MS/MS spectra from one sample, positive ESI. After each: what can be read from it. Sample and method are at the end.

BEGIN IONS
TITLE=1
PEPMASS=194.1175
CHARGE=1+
58.066 21 C3H8N+
107.049 3 C7H7O+
135.044 72 C8H7O2+
188.924 4
194.117 100 C11H16NO2+ (precursor)
END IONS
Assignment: Tentatively (4-carboxyphenyl)methyl-trimethylazanium, C[N+](C)(C)Cc1ccc(C(=O)O)cc1 (C11H16NO2, [M]+). It comes off at 0.0 min.
Possible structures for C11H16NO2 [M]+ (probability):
  (4-carboxyphenyl)methyl-trimethylazanium, C[N+](C)(C)Cc1ccc(C(=O)O)cc1: 0.58
  (3-carboxyphenyl)methyl-trimethylazanium, C[N+](C)(C)Cc1cccc(C(=O)O)c1: 0.06
  other: 0.36

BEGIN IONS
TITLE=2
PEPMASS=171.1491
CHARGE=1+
55.055 6 C4H7+
72.045 63 C3H6NO+
83.086 15 C6H11+
89.071 97 C3H9N2O+
92.050 3
130.966 7
148.977 19
171.149 100 C9H19N2O+ (precursor)
END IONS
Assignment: Ion C9H19N2O+, likely [M+H]+ of C9H18N2O; structure open. It comes off at 0.0 min.
Possible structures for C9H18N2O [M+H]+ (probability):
  3-Cyclohexyl-1,1-dimethylurea, CN(C)C(=O)NC1CCCCC1: 0.28
  other: 0.72

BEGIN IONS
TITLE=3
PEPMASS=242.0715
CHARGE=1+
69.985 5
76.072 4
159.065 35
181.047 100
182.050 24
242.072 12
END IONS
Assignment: [M+Na]+ of C9H14O6, probably triacetin, CC(=O)OCC(COC(C)=O)OC(C)=O. Class: Glycerolipids. The selected precursor is its M+1 isotope peak. It comes off at 0.1 min.

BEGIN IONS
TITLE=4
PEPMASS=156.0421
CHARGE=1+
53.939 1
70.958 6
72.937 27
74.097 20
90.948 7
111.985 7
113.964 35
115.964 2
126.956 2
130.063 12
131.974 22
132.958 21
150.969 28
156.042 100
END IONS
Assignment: Reads as inorganic or metal-containing ion. This scan alone may not settle the call. It comes off at 0.1 min.

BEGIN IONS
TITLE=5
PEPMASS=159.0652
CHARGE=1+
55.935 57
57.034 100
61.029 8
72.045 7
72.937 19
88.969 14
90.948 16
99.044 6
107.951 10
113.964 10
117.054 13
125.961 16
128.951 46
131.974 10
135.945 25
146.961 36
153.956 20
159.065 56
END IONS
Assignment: Best ion formula, uncertain: C7H11O4+. Possibly formed in the source. Some main peaks are unassigned, so the spectrum may be mixed. It comes off at 0.1 min.

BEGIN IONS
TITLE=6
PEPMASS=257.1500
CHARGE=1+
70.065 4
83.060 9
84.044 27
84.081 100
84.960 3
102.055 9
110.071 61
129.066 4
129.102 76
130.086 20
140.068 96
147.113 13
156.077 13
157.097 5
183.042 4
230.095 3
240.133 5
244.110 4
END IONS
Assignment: Low-mass fragments fit 147.113 C6H15N2O2+, 130.086 C6H12NO2+, 110.071 C5H8N3+, 102.055 C4H8NO2+, 84.081 C5H10N+, 84.044 C4H6NO+, 83.060 C4H7N2+. Commonly read as 110.071 (histidine immonium), 84.081 (lysine or pipecolate immonium), 84.044 (glutamate or glutamine fragment), though other structures fit. It comes off at 0.2 min.

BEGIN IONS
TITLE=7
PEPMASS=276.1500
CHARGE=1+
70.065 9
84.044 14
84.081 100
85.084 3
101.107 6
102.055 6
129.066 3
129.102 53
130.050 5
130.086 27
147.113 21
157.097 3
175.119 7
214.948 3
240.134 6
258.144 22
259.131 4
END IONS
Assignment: Low-mass fragments fit 147.113 C6H15N2O2+, 101.107 C5H13N2+, 84.081 C5H10N+, 70.065 C4H8N+. Commonly read as 84.081 (lysine or pipecolate immonium), though other structures fit. It comes off at 0.2 min.

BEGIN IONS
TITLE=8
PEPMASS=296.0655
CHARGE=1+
86.096 16 C5H12N+
104.107 100 C5H14NO+ choline
236.992 26 C5H11KO6P+ (piece *CCOP(=O)([O-])OCC(O)CO)
296.066 21 C8H20KNO6P+ (precursor)
END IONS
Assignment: [M+K]+ of C8H20NO6P, probably Glycero-3-phosphocholine, C[N+](C)(C)CCOP(=O)([O-])OCC(O)CO. Class: Glycerophospholipids. It comes off at 0.2 min.
Possible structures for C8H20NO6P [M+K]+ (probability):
  Glycero-3-phosphocholine, C[N+](C)(C)CCOP(=O)([O-])OCC(O)CO: 0.87
  other: 0.13

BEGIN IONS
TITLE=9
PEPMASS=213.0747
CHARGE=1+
70.065 13 C4H8N+
72.081 4
83.060 4
84.044 6 C4H6NO+
84.081 8 C5H10N+
110.071 100 C5H8N3+
122.071 4 C6H8N3+
156.077 16 C6H10N3O2+
156.975 7
167.093 5
174.985 4
178.061 3
182.990 5
195.088 8
196.048 5 C6H11KN3O2+
END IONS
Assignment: [M+K]+ of C6H14N4O2; a weak lead is Arginine, NC(N)=NCCCC(N)C(=O)O or something close to it. Class: Carboxylic acids and derivatives. It comes off at 0.2 min.
Possible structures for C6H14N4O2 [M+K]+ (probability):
  Arginine, NC(N)=NCCCC(N)C(=O)O: 0.34
  other: 0.66

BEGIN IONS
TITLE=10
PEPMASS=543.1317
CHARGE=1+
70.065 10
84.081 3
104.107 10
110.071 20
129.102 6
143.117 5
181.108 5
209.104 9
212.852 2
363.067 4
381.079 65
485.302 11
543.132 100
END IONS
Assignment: Mass differences fit C6H10O5 to 381.079. Low-mass fragments fit 110.071 C5H8N3+, 104.107 C5H14NO+, 70.065 C4H8N+. Commonly read as 110.071 (histidine immonium), 104.107 (choline), though other structures fit. It comes off at 0.2 min.

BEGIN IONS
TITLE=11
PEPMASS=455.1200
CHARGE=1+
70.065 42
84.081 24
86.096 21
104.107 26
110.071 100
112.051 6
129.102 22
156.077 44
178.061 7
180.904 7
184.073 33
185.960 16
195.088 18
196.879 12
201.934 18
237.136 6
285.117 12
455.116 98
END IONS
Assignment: Low-mass fragments fit 156.077 C6H10N3O2+, 112.051 C4H6N3O+, 110.071 C5H8N3+, 104.107 C5H14NO+, 86.096 C5H12N+, 84.081 C5H10N+, 70.065 C4H8N+. Commonly read as 110.071 (histidine immonium), 104.107 (choline), 84.081 (lysine or pipecolate immonium), though other structures fit. It comes off at 0.2 min.

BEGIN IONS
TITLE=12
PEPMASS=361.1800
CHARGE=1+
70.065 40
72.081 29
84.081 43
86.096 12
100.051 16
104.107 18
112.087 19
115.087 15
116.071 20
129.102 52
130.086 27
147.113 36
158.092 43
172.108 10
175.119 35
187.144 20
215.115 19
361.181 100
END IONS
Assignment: Low-mass fragments fit 172.108 C7H14N3O2+, 158.092 C6H12N3O2+, 147.113 C6H15N2O2+, 130.086 C6H12NO2+, 116.071 C5H10NO2+, 115.087 C5H11N2O+, 112.087 C5H10N3+, 104.107 C5H14NO+, 100.051 C3H6N3O+, 86.096 C5H12N+, 84.081 C5H10N+, 72.081 C4H10N+, 70.065 C4H8N+. Commonly read as 104.107 (choline), 86.096 (leucine or isoleucine immonium), 84.081 (lysine or pipecolate immonium), though other structures fit. It comes off at 0.3 min.

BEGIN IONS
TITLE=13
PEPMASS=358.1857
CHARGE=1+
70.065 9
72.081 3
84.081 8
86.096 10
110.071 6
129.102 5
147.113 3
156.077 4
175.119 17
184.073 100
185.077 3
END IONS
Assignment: Low-mass fragments fit 110.071 C5H8N3+, 86.096 C5H12N+, 84.081 C5H10N+, 70.065 C4H8N+. It comes off at 0.3 min.

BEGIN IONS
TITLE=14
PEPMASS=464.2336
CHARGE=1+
60.045 13 C2H6NO+
70.065 14 C4H8N+
72.081 13 C4H10N+
74.060 23 C3H8NO+
84.044 26 C4H6NO+
84.081 100 C5H10N+
86.096 19 C5H12N+
102.055 18 C4H8NO2+
110.071 11 C5H8N3+
129.102 86
130.086 19 C6H12NO2+
147.113 24 C6H15N2O2+
173.128 14 C8H17N2O2+
175.119 11 C6H15N4O2+
216.098 12 C8H14N3O4+
217.083 17
231.098 15 C9H15N2O5+
464.233 24 C18H34N5O9+ (precursor)
END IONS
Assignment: Best ion formula, uncertain: C18H34N5O9+. This scan alone may not settle the call. It comes off at 0.3 min.

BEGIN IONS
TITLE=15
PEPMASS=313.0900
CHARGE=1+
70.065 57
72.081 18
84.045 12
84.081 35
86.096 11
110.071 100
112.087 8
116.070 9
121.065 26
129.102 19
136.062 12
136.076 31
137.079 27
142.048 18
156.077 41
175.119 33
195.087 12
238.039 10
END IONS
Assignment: Low-mass fragments fit 156.077 C6H10N3O2+, 136.076 C8H10NO+, 136.062 C5H6N5+, 121.065 C8H9O+, 116.070 C5H10NO2+, 112.087 C5H10N3+, 110.071 C5H8N3+, 86.096 C5H12N+, 84.081 C5H10N+, 84.045 C4H6NO+, 72.081 C4H10N+, 70.065 C4H8N+. Commonly read as 136.076 (tyrosine immonium), 110.071 (histidine immonium), 84.081 (lysine or pipecolate immonium), though other structures fit. Formula candidates: C13H12F3N4O2+ (70% of fragment height). It comes off at 0.3 min.

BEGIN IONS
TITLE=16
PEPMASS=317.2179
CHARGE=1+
70.065 44 C4H8N+
72.081 20 C4H10N+
84.044 5 C4H6NO+
84.081 97 C5H10N+
86.096 53 C5H12N+
101.107 7 C5H13N2+
126.091 11 C7H12NO+
129.102 100
130.050 6 C5H8NO3+
130.086 42 C6H12NO2+
143.118 60 C7H15N2O+
147.076 7 C5H11N2O3+
147.113 53 C6H15N2O2+
171.113 14 C8H15N2O2+
189.123 7 C8H17N2O3+
199.108 6 C9H15N2O3+
204.134 8 C8H18N3O3+
317.219 40 C14H29N4O4+ (precursor)
END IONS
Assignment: [M+H]+ of C14H28N4O4; a weak lead is isoleucylglycyllysine, CCC(C)C(N)C(=O)NCC(=O)NC(CCCCN)C(=O)O or something close to it. Class: Polypeptides. It comes off at 0.3 min.
Possible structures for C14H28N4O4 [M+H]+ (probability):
  leucylglycyllysine, CC(C)CC(N)C(=O)NCC(=O)NC(CCCCN)C(=O)O: 0.09
  isoleucylglycyllysine, CCC(C)C(N)C(=O)NCC(=O)NC(CCCCN)C(=O)O: 0.07
  glycylisoleucyllysine, CCC(C)C(NC(=O)CN)C(=O)NC(CCCCN)C(=O)O: 0.04
  other: 0.80

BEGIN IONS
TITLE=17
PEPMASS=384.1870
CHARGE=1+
70.065 13 C4H8N+
72.081 5 C4H10N+
81.034 8 C5H5O+
84.081 5 C5H10N+
86.096 15 C5H12N+
110.071 100 C5H8N3+
111.075 3
127.087 5 C6H11N2O+
134.027 8
136.062 8 C5H6N5+
138.066 4 C6H8N3O+
156.077 75 C6H10N3O2+
166.061 4
174.039 7
201.123 7 C9H17N2O3+
223.156 8 C11H19N4O+
251.150 7
384.191 9 C16H26N5O6+ (precursor)
END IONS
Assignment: [M+H]+ of C16H25N5O6; a weak lead is CC(C)CC(NC(=O)C(Cc1cnc[nH]1)NC(=O)C(N)CC(=O)O)C(=O)O or something close to it. Class: Polypeptides. It comes off at 0.3 min.

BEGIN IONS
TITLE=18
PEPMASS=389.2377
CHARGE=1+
70.065 15 C4H8N+
72.081 10 C4H10N+
84.044 10 C4H6NO+
84.081 88 C5H10N+
86.096 50 C5H12N+
101.071 7 C4H9N2O+
101.107 8 C5H13N2+
129.066 7 C5H9N2O2+
129.102 100
130.050 13 C5H8NO3+
130.086 25 C6H12NO2+
147.076 19 C5H11N2O3+
147.113 32 C6H15N2O2+
175.119 8 C6H15N4O2+
196.145 8 C10H18N3O+
197.129 9 C10H17N2O2+
215.139 14 C10H19N2O3+
371.229 11 C17H31N4O5+
END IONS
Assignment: [M+H]+ of C17H32N4O6; a weak lead is glutamylleucyllysine, CC(C)CC(NC(=O)C(N)CCC(=O)O)C(=O)NC(CCCCN)C(=O)O or something close to it. Class: Polypeptides. It comes off at 0.3 min.
Possible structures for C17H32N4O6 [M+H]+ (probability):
  glutamylleucyllysine, CC(C)CC(NC(=O)C(N)CCC(=O)O)C(=O)NC(CCCCN)C(=O)O: 0.21
  leucylglutamyllysine, CC(C)CC(N)C(=O)NC(CCC(=O)O)C(=O)NC(CCCCN)C(=O)O: 0.09
  glutamylisoleucyllysine, CCC(C)C(NC(=O)C(N)CCC(=O)O)C(=O)NC(CCCCN)C(=O)O: 0.06
  IEK, CCC(C)C(N)C(=O)NC(CCC(=O)O)C(=O)NC(CCCCN)C(=O)O: 0.04
  other: 0.60

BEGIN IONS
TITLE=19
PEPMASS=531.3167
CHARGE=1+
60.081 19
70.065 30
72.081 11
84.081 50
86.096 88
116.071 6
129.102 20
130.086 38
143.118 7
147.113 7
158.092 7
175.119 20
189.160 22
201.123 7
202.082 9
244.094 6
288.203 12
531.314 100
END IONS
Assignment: Low-mass fragments fit 158.092 C6H12N3O2+, 147.113 C6H15N2O2+, 143.118 C7H15N2O+, 130.086 C6H12NO2+, 116.071 C5H10NO2+, 86.096 C5H12N+, 84.081 C5H10N+, 72.081 C4H10N+, 70.065 C4H8N+, 60.081 C3H10N+. Commonly read as 86.096 (leucine or isoleucine immonium), 84.081 (lysine or pipecolate immonium), 70.065 (proline immonium), though other structures fit. Formula candidates: C28H43N4O6+ (96% of fragment height). It comes off at 0.3 min.

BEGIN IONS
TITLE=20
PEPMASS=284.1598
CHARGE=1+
70.065 100 C4H8N+
84.081 4
86.096 4
110.071 54 C5H8N3+
116.071 64 C5H10NO2+
136.076 7 C8H10NO+
141.102 65 C7H13N2O+
147.077 3
156.077 9 C6H10N3O2+
169.097 54 C8H13N2O2+
185.092 5 C8H13N2O3+
187.108 23 C8H15N2O3+
249.098 4
284.162 6 C13H22N3O4+ (precursor)
END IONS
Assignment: [M+H]+ of C13H21N3O4; a weak lead is Pro-Ala-Pro, CC(NC(=O)C1CCCN1)C(=O)N1CCCC1C(=O)O or something close to it. Class: Polypeptides. It comes off at 0.3 min.
Possible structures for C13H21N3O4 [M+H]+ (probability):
  Pro-Ala-Pro, CC(NC(=O)C1CCCN1)C(=O)N1CCCC1C(=O)O: 0.66
  other: 0.34

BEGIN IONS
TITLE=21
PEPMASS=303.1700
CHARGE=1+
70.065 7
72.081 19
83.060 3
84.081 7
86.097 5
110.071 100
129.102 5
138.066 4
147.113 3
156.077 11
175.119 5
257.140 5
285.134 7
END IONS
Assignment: Best ion formula, uncertain: C17H23N2O3+. This spectrum alone may not be enough to confirm it. It comes off at 0.3 min.

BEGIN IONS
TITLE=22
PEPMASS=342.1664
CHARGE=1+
70.065 100 C4H8N+
110.071 8 C5H8N3+
116.071 21 C5H10NO2+
129.102 3
156.077 9 C6H10N3O2+
199.108 47 C9H15N2O3+
227.103 53 C10H15N2O4+
342.166 4 C15H24N3O6+ (precursor)
END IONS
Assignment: [M+H]+ of C15H23N3O6; probably Pro-Glu-Pro, O=C(O)CCC(NC(=O)C1CCCN1)C(=O)N1CCCC1C(=O)O or a near isomer. Class: Polypeptides. It comes off at 0.4 min.
Possible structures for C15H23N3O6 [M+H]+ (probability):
  Pro-Glu-Pro, O=C(O)CCC(NC(=O)C1CCCN1)C(=O)N1CCCC1C(=O)O: 0.73
  other: 0.27

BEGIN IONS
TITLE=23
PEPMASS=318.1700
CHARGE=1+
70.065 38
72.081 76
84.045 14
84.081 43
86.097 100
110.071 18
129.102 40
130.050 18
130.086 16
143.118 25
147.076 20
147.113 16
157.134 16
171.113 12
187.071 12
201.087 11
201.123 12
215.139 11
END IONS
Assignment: Low-mass fragments fit 171.113 C8H15N2O2+, 157.134 C8H17N2O+, 147.113 C6H15N2O2+, 143.118 C7H15N2O+, 130.086 C6H12NO2+, 130.050 C5H8NO3+, 110.071 C5H8N3+, 86.097 C5H12N+, 84.081 C5H10N+, 84.045 C4H6NO+, 72.081 C4H10N+, 70.065 C4H8N+. Commonly read as 110.071 (histidine immonium), 86.097 (leucine or isoleucine immonium), 84.081 (lysine or pipecolate immonium), though other structures fit. Formula candidates: C18H24NO4+ (49% of fragment height). It comes off at 0.4 min.

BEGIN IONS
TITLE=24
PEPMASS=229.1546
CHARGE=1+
60.081 7 C3H10N+ protonated trimethylamine
70.065 18 C4H8N+ pyrrolinium (proline/pyrrolidine immonium)
72.081 43 C4H10N+
83.061 9 C4H7N2+
84.045 22 C4H6NO+
84.081 8 C5H10N+
86.097 20 C5H12N+
102.055 3 C4H8NO2+
118.086 14 C5H12NO2+
127.032 11
129.102 5
138.092 3 C8H12NO+
142.086 18 C7H12NO2+
172.952 9
183.113 23 C9H15N2O2+
186.106 5
201.123 5 C9H17N2O3+
229.155 100 C11H21N2O3+ (precursor)
END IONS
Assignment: [M]+ of C11H21N2O3, probably Tmap, CC(C(=O)N1CCCC1C(=O)[O-])[N+](C)(C)C. Class: Carboxylic acids and derivatives. It comes off at 0.4 min.
Possible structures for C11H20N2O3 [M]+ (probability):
  Tmap, CC(C(=O)N1CCCC1C(=O)[O-])[N+](C)(C)C: 0.72
  other: 0.28

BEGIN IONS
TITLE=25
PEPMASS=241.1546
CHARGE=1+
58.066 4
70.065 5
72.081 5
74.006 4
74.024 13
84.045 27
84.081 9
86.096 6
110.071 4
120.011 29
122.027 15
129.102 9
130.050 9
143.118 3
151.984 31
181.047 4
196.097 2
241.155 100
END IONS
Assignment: Ion formula C12H21N2O3+; adduct and structure open. This scan alone may not settle the call. It comes off at 0.4 min.

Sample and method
Source: Mus musculus
Mass spectrometer: Q Exactive
Preparation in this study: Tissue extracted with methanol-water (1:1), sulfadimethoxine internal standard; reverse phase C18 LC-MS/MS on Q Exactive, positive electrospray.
Material: jejunum
Method: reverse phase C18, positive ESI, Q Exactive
Extract: methanol-water (1:1)
Project: ABX 3D Mouse Plates 1-16
